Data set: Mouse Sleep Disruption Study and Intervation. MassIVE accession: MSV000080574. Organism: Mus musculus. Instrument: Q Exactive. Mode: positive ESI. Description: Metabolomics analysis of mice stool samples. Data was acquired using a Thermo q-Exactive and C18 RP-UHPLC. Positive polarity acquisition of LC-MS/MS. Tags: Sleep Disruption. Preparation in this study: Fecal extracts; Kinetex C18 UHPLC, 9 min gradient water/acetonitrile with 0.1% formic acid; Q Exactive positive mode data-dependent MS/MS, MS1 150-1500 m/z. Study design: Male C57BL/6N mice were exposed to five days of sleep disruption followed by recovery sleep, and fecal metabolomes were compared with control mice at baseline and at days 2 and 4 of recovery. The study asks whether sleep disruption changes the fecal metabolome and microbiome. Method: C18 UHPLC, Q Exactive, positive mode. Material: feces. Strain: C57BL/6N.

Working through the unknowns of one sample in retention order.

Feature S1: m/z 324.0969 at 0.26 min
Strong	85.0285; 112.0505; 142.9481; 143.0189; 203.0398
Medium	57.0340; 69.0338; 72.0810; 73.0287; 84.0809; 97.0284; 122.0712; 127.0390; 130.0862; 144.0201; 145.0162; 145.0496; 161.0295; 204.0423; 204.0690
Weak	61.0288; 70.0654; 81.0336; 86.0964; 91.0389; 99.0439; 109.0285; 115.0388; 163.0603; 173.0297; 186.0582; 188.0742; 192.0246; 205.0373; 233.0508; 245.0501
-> Fragments with one fitting formula: 115.0388 C5H7O3+, 109.0285 C6H5O2+, 91.0389 C3H7O3+, 86.0964 C5H12N+, 85.0285 C4H5O2+, 84.0809 C5H10N+, 81.0336 C5H5O+, 73.0287 C3H5O2+, 72.0810 C4H10N+, 70.0654 C4H8N+, 69.0338 C4H5O+, 61.0288 C2H5O2+, 57.0340 C3H5O+. Formula: undetermined. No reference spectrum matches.

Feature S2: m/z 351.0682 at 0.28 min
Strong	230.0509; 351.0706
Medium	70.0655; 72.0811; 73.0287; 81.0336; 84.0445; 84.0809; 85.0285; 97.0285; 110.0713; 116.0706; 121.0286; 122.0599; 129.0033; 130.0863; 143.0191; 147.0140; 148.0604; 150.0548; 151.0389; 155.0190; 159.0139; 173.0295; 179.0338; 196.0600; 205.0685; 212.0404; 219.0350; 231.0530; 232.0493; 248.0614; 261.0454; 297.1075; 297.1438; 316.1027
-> Fragments with one fitting formula: 116.0706 C5H10NO2+, 97.0285 C5H5O2+, 85.0285 C4H5O2+, 84.0809 C5H10N+, 84.0445 C4H6NO+, 81.0336 C5H5O+, 73.0287 C3H5O2+, 72.0811 C4H10N+, 70.0655 C4H8N+. Formula: undetermined. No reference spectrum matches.

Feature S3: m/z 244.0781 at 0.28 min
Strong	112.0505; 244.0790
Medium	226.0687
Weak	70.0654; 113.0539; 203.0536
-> C8H15NNaO6+; most likely C8H15NO6 as [M+Na]+. No structure assigned.
